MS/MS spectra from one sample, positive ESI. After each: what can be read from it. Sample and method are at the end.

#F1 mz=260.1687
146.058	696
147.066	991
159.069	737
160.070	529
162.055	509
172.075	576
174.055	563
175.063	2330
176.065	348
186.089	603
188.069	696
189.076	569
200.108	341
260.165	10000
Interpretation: Likely calcium adduct ion: CaC15H26N+. This scan alone may not settle the call. Confidence 0.67. Observed at 3.3 min.

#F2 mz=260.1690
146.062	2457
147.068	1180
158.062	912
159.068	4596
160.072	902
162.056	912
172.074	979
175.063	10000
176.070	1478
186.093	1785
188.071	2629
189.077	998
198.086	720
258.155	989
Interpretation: Likely calcium adduct ion: CaC15H26N+. Confidence 0.82. Observed at 3.7 min.

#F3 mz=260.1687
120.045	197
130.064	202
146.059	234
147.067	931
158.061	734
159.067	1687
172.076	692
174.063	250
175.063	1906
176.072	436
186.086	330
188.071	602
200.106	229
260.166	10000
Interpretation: Likely calcium adduct ion: CaC15H26N+. Confidence 0.70. Observed at 3.5 min.

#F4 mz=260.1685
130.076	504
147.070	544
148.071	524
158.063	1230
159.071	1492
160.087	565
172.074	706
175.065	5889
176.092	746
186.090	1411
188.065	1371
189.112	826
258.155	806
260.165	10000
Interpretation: Likely calcium adduct ion: CaC15H26N+. This scan alone may not settle the call. Confidence 0.64. Observed at 3.1 min.

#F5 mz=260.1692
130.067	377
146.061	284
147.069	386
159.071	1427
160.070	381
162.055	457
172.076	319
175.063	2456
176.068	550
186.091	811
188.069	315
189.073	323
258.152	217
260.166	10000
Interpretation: Likely calcium adduct ion: CaC15H26N+. Confidence 0.82. Observed at 3.5 min.

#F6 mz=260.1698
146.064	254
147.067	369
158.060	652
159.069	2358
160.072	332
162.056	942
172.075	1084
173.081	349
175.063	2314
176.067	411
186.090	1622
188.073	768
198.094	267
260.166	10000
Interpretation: Likely calcium adduct ion: CaC15H26N+. Confidence 0.70. Observed at 3.9 min.

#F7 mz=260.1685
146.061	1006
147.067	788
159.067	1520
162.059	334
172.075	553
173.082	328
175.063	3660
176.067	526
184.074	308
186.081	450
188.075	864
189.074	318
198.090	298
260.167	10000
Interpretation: Likely calcium adduct ion: CaC15H26N+. Confidence 0.82. Observed at 3.7 min.

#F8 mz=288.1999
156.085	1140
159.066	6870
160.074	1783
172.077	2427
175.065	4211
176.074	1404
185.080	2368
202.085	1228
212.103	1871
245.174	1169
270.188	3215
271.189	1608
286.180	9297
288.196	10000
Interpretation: Best ion formula, uncertain: C18H26NO2+. This scan alone may not settle the call. Observed at 3.8 min.

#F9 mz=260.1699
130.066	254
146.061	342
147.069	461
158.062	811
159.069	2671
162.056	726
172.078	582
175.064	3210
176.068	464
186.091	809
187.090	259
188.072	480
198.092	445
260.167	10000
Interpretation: Likely calcium adduct ion: CaC15H26N+. Confidence 0.82. Observed at 3.9 min.

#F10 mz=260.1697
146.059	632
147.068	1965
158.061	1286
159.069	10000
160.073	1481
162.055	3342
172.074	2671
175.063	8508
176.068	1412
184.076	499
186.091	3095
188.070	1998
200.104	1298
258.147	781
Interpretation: Likely calcium adduct ion: CaC15H26N+. Confidence 0.70. Observed at 3.8 min.

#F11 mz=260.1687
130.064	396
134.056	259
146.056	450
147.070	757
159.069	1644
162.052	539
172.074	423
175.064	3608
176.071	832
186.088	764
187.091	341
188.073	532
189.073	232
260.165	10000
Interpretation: Likely calcium adduct ion: CaC15H26N+. Confidence 0.82. Observed at 3.4 min.

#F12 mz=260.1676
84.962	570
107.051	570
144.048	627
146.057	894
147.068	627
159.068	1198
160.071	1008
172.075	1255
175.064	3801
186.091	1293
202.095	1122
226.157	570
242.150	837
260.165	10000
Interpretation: Likely calcium adduct ion: CaC15H26N+. Confidence 0.70. Observed at 3.2 min.

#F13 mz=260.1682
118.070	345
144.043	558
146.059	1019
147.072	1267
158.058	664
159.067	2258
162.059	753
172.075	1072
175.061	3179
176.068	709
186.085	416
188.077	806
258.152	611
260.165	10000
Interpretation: Likely calcium adduct ion: CaC15H26N+. Confidence 0.70. Observed at 3.3 min.

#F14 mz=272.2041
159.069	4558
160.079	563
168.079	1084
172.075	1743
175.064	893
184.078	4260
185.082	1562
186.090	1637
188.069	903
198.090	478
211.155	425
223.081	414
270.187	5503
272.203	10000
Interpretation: Best ion formula, uncertain: C18H26NO+. This scan alone may not settle the call. Observed at 3.9 min.

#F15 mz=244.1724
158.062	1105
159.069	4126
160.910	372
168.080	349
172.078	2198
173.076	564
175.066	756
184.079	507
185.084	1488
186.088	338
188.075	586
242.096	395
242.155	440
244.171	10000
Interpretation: C16H21NO, seen as [M+H]+; assigned to HHQ, CCCCCCCc1cc(=O)c2ccccc2[nH]1. Observed at 3.7 min.

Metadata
Organism or sample type: Pseudomonas aeruginosa
Instrument: microTOF LC
Strain: PA14
Genotype: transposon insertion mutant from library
Extract: ethyl acetate/methanol
Data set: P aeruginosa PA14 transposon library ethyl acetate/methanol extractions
Tags: proteomics
